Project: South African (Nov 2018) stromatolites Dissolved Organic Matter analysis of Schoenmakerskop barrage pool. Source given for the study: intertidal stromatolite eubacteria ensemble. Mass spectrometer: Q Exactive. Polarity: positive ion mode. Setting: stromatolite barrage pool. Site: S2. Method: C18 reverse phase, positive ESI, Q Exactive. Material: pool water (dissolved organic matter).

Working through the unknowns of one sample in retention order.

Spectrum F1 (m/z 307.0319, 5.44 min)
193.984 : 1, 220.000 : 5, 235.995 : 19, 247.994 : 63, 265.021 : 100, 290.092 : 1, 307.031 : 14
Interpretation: Ion formula probably C12H11N4O2S2+.
Peaks:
m/z 220.000 C9H6N3S2+ (loss of C3H5NO2)
m/z 235.995 C9H6N3OS2+ (loss of C3H5NO)
m/z 247.994 C10H6N3OS2+ (loss of C2H5NO)
m/z 265.021 C10H9N4OS2+ (loss of C2H2O)
m/z 307.031 C12H11N4O2S2+ (precursor)

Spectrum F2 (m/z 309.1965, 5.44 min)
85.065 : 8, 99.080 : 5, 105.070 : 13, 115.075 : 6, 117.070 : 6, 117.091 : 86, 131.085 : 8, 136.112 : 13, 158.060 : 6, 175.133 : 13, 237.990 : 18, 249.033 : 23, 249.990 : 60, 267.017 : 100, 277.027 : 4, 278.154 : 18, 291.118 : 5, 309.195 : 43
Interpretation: Mass differences fit CH5N to 278.154. Small ions: 136.112 C9H14N+, 131.085 C10H11+, 117.070 C9H9+, 105.070 C8H9+, 85.065 C5H9O+.

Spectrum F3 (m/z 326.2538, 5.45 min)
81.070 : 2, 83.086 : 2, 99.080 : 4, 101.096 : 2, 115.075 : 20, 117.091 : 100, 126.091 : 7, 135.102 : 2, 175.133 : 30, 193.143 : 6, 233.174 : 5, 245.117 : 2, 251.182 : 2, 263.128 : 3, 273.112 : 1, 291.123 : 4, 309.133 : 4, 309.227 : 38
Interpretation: [M+NH4]+ of C15H32O6; a weak lead is PPG (5), CC(O)COC(C)COC(C)COC(C)COC(C)CO or something close to it. Class: Organooxygen compounds.
Peaks:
m/z 99.080 C6H11O+
m/z 115.075 C6H11O2+
m/z 117.091 C6H13O2+
m/z 175.133 C9H19O3+
m/z 193.143 C9H21O4+
m/z 233.174 C12H25O4+ (loss of C3H11NO2)
m/z 309.227 C15H33O6+ (loss of NH3)
Chance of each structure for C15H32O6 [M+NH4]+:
PPG (5), CC(O)COC(C)COC(C)COC(C)COC(C)CO 33%
OCCCOCCCOCCCOCCCOCCCO 22%
CC(O)COCC(C)OCC(C)OCC(C)OCC(C)O (in silico) 6%
CC(O)COC(C)COCC(C)OCC(C)OCC(C)O 4%
CC(O)COCC(C)OC(C)COCC(C)OC(C)CO 3%
something else 32%

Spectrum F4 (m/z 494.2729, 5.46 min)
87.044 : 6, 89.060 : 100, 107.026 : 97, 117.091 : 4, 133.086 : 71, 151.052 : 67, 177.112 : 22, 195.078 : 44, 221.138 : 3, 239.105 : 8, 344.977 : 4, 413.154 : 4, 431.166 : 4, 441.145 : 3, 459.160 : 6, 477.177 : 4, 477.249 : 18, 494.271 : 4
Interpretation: [M+NH4]+ of C20H41ClO10; best candidate, uncertain: OCCOCCOCCOCCOCCOCCOCCOCCOCCOCCCl. Class: Organooxygen compounds.
Peaks:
m/z 87.044 C4H7O2+
m/z 89.060 C4H9O2+
m/z 107.026 C4H8ClO+
m/z 133.086 C6H13O3+
m/z 151.052 C6H12ClO2+
m/z 177.112 C8H17O4+
m/z 195.078 C8H16ClO3+
m/z 239.105 C10H20ClO4+
m/z 494.271 C20H45ClNO10+ (precursor)
Chance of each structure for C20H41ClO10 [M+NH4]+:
OCCOCCOCCOCCOCCOCCOCCOCCOCCOCCCl 66%
something else 34%

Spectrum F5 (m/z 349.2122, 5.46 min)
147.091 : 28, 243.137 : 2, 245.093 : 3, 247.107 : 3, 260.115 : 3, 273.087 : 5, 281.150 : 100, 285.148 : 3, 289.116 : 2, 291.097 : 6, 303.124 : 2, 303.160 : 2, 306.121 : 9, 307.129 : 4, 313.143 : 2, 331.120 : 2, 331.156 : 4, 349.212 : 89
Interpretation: The ion is C19H29N2O4+. A better scan would help confirm this.
Peaks:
m/z 147.091 C9H11N2+
m/z 281.150 C14H21N2O4+ (loss of C5H8)
m/z 349.212 C19H29N2O4+ (precursor)

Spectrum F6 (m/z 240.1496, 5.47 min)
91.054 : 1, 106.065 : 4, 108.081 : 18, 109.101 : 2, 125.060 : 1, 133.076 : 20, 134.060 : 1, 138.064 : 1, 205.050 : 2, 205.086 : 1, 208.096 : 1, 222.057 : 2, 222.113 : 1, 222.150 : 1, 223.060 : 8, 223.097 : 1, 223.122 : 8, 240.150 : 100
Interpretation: Likely Ditolylguanidine, Cc1ccccc1N=C(N)Nc1ccccc1C or a close isomer (C15H17N3, [M+H]+).
Peaks:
m/z 91.054 C7H7+
m/z 106.065 C7H8N+
m/z 108.081 C7H10N+
m/z 109.101 C8H13+
m/z 133.076 C8H9N2+
m/z 223.122 C15H15N2+ (loss of NH3)
m/z 240.150 C15H18N3+ (precursor)
Chance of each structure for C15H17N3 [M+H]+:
Ditolylguanidine, Cc1ccccc1N=C(N)Nc1ccccc1C 30%
something else 70%

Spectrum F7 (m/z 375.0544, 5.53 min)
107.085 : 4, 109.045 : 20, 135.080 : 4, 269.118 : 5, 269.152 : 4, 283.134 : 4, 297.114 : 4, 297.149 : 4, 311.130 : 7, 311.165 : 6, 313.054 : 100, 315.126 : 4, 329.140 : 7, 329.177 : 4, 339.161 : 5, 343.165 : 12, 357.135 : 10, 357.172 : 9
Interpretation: Ion formula probably C18H13ClFN2O4+.
Peaks:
m/z 109.045 C7H6F+
m/z 313.054 C17H11ClFN2O+ (loss of CH2O3)

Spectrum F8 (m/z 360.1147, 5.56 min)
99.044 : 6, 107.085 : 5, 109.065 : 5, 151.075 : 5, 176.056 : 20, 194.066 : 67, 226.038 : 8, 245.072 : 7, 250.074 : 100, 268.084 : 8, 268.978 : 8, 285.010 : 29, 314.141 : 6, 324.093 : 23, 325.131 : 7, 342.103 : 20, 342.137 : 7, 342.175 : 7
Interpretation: Ion formula probably C19H19N3NaOS+. Another ion of the same compound would help confirm this.

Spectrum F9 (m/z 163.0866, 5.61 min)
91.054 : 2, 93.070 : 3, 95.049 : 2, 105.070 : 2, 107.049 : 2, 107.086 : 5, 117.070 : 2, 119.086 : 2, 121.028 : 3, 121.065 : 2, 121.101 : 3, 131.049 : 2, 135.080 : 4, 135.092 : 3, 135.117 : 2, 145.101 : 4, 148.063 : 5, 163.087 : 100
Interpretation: Likely formula C9H10N2O ([M+H]+, ion C9H11N2O+).
Peaks:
m/z 91.054 C7H7+ (loss of C2H4N2O)
m/z 93.070 C7H9+ (loss of C2H2N2O)
m/z 95.049 C6H7O+ (loss of C3H4N2)
m/z 105.070 C8H9+ (loss of CH2N2O)
m/z 107.049 C7H7O+ (loss of C2H4N2)
m/z 107.086 C8H11+ (loss of CN2O)
m/z 121.065 C8H9O+ (loss of CH2N2)
m/z 135.092 C8H11N2+ (loss of CO)
m/z 148.063 C8H8N2O+•
m/z 163.087 C9H11N2O+ (precursor)

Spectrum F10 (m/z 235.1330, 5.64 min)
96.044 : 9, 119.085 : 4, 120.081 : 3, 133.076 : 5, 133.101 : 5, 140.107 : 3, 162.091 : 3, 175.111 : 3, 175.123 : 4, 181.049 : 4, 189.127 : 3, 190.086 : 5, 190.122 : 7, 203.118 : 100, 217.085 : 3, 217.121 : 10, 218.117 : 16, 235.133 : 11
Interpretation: The ion is C14H19O3+. A better scan would help confirm this. Some main peaks are unassigned, so the spectrum may be mixed.

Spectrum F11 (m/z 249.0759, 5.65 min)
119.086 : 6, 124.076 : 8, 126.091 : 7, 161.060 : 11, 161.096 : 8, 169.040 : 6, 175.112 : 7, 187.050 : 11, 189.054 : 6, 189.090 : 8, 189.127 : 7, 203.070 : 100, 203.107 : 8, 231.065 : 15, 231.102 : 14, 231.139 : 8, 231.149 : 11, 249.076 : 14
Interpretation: Likely formula C13H12O5 ([M+H]+, ion C13H13O5+).
Peaks:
m/z 119.086 C9H11+
m/z 161.060 C10H9O2+ (loss of C3H4O3)
m/z 161.096 C11H13O+ (loss of C2O4)
m/z 189.054 C11H9O3+ (loss of C2H4O2)
m/z 203.070 C12H11O3+ (loss of CH2O2)
m/z 231.065 C13H11O4+ (loss of H2O)
m/z 249.076 C13H13O5+ (precursor)

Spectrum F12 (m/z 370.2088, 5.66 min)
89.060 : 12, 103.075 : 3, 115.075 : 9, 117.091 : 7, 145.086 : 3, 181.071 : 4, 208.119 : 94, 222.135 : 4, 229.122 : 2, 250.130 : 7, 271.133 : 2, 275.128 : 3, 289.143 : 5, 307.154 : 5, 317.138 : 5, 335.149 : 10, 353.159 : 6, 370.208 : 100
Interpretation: Small ions: 117.091 C6H13O2+, 115.075 C6H11O2+, 89.060 C4H9O2+.

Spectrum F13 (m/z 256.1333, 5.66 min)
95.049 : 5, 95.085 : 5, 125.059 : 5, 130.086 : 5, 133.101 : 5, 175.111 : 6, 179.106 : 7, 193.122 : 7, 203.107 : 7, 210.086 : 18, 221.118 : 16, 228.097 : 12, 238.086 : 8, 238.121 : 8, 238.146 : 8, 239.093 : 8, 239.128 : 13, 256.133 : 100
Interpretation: Ion formula probably C16H18NO2+.

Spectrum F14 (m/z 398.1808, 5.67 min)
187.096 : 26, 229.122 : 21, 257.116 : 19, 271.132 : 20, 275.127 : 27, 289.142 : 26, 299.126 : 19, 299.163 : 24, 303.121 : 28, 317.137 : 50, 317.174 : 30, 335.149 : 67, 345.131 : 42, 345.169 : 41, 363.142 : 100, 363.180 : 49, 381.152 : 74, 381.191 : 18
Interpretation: Likely formula C19H24O8 ([M+NH4]+, ion C19H28NO8+).

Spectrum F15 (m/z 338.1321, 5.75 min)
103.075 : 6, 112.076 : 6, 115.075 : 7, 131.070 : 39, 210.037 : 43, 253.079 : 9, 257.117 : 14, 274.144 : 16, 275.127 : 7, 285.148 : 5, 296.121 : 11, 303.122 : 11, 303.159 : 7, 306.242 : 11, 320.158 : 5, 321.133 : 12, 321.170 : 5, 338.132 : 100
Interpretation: Likely formula C19H19N3OS ([M+H]+, ion C19H20N3OS+).

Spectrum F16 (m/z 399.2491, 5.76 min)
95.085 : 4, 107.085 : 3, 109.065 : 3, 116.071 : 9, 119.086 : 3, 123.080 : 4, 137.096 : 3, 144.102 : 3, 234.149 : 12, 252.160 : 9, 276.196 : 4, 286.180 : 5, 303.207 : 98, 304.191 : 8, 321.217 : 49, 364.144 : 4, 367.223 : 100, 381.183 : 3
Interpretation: Ion formula probably C20H35N2O6+.
Peaks:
m/z 116.071 C5H10NO2+
m/z 234.149 C14H20NO2+
m/z 252.160 C14H22NO3+
m/z 276.196 C17H26NO2+
m/z 286.180 C18H24NO2+
m/z 303.207 C18H27N2O2+ (loss of C2H8O4)
m/z 304.191 C18H26NO3+ (loss of C2H9NO3)
m/z 321.217 C18H29N2O3+ (loss of C2H6O3)
m/z 367.223 C19H31N2O5+ (loss of CH4O)

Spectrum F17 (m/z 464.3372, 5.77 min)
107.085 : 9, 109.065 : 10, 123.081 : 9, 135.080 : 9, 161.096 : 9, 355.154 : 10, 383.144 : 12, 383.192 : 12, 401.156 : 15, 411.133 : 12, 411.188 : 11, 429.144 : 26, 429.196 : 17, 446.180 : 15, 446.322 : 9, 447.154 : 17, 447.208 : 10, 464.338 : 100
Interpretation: Ion formula probably C27H46NO5+. The call may need more than this one scan.

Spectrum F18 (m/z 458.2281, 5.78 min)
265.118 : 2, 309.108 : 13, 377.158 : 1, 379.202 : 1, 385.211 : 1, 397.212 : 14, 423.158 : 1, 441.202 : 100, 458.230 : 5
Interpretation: Ion formula probably C24H32N3O6+.
Peaks:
m/z 309.108 C14H17N2O6+
m/z 397.212 C23H29N2O4+ (loss of CH3NO2)
m/z 441.202 C24H29N2O6+ (loss of NH3)
m/z 458.230 C24H32N3O6+ (precursor)

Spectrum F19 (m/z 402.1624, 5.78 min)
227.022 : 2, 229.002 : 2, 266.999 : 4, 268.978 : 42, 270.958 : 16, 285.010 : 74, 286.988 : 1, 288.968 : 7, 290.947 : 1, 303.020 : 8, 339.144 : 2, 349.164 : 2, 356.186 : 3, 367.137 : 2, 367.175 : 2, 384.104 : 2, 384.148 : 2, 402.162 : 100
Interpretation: Reads as siloxane background ion.

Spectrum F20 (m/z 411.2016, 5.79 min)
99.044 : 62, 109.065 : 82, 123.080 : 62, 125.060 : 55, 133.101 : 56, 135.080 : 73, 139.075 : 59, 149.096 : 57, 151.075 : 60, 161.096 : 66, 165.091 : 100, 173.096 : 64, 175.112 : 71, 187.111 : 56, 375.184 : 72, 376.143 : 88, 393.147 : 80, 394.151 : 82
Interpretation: Likely formula C21H30O8 ([M+H]+, ion C21H31O8+).
Peaks:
m/z 99.044 C5H7O2+
m/z 109.065 C7H9O+
m/z 123.080 C8H11O+
m/z 125.060 C7H9O2+
m/z 133.101 C10H13+
m/z 135.080 C9H11O+
m/z 139.075 C8H11O2+
m/z 149.096 C10H13O+
m/z 151.075 C9H11O2+
m/z 161.096 C11H13O+
m/z 165.091 C10H13O2+
m/z 173.096 C12H13O+
m/z 175.112 C12H15O+
m/z 187.111 C13H15O+

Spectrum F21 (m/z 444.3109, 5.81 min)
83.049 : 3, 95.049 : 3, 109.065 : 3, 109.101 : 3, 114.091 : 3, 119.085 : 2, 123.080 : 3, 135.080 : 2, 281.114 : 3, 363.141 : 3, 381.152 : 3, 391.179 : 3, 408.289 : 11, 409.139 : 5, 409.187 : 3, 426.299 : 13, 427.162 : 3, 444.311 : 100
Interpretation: Likely formula C27H41NO4 ([M+H]+, ion C27H42NO4+). Class: Steroids and steroid derivatives.
Peaks:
m/z 83.049 C5H7O+
m/z 95.049 C6H7O+
m/z 109.065 C7H9O+
m/z 109.101 C8H13+
m/z 114.091 C6H12NO+
m/z 119.085 C9H11+
m/z 123.080 C8H11O+
m/z 135.080 C9H11O+
m/z 408.289 C27H38NO2+ (loss of 2 H2O)
m/z 426.299 C27H40NO3+ (loss of H2O)
m/z 444.311 C27H42NO4+ (precursor)

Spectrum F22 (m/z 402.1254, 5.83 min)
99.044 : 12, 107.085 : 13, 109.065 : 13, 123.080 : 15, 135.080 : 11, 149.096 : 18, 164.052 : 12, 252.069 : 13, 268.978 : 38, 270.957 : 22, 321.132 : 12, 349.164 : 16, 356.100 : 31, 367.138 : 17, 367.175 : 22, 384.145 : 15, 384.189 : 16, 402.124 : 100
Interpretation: Small ions: 149.096 C10H13O+, 135.080 C9H11O+, 123.080 C8H11O+, 109.065 C7H9O+, 107.085 C8H11+, 99.044 C5H7O2+.

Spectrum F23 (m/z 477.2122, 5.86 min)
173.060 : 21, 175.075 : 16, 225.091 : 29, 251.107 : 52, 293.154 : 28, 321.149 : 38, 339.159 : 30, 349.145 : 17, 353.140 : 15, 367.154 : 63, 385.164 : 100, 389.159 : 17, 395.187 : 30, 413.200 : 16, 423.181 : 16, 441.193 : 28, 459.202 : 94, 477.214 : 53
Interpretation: Likely formula C25H32O9 ([M+H]+, ion C25H33O9+).
Peaks:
m/z 173.060 C11H9O2+
m/z 175.075 C11H11O2+
m/z 225.091 C15H13O2+
m/z 251.107 C17H15O2+
m/z 293.154 C20H21O2+
m/z 339.159 C21H23O4+
m/z 367.154 C22H23O5+
m/z 385.164 C22H25O6+ (loss of C3H8O3)
m/z 389.159 C21H25O7+ (loss of C4H8O2)
m/z 423.181 C25H27O6+ (loss of 3 H2O)
m/z 459.202 C25H31O8+ (loss of H2O)
m/z 477.214 C25H33O9+ (precursor)

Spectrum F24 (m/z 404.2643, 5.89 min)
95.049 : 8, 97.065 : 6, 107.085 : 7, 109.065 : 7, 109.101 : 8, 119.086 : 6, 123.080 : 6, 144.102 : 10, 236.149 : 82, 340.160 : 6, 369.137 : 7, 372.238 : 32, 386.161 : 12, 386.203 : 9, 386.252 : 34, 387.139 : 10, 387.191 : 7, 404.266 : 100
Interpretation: Ion formula probably C20H38NO7+.
Peaks:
m/z 95.049 C6H7O+
m/z 97.065 C6H9O+
m/z 107.085 C8H11+
m/z 109.065 C7H9O+
m/z 109.101 C8H13+
m/z 119.086 C9H11+
m/z 123.080 C8H11O+
m/z 144.102 C7H14NO2+
m/z 236.149 C10H22NO5+
m/z 372.238 C19H34NO6+ (loss of CH4O)
m/z 404.266 C20H38NO7+ (precursor)

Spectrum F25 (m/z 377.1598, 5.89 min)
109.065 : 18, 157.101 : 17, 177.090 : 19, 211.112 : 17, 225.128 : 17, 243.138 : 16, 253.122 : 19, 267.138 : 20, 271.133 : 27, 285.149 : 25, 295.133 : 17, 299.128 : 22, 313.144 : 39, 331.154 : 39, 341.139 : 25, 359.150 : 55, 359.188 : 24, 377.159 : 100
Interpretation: Likely formula C20H24O7 ([M+H]+, ion C20H25O7+).
Peaks:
m/z 109.065 C7H9O+
m/z 157.101 C12H13+
m/z 211.112 C15H15O+
m/z 225.128 C16H17O+
m/z 243.138 C16H19O2+
m/z 253.122 C17H17O2+
m/z 267.138 C18H19O2+
m/z 271.133 C17H19O3+
m/z 285.149 C18H21O3+ (loss of C2H4O4)
m/z 295.133 C19H19O3+ (loss of CH6O4)
m/z 299.128 C18H19O4+ (loss of C2H6O3)
m/z 313.144 C19H21O4+ (loss of CH2O2 + H2O)
m/z 331.154 C19H23O5+ (loss of CH2O2)
m/z 341.139 C20H21O5+ (loss of 2 H2O)
m/z 377.159 C20H25O7+ (precursor)
Chance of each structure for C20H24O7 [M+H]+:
Ailanthone, C=C1C(O)C2(O)OCC34C(CC5C(C)=CC(=O)C(O)C5(C)C23)OC(=O)CC14 19%
Shinjudilactone, CC1=CC(=O)C(O)C2(C)C1CC1OC(=O)CC3C(C)C4(O)C(=O)OCC13C42 3%
something else 78%
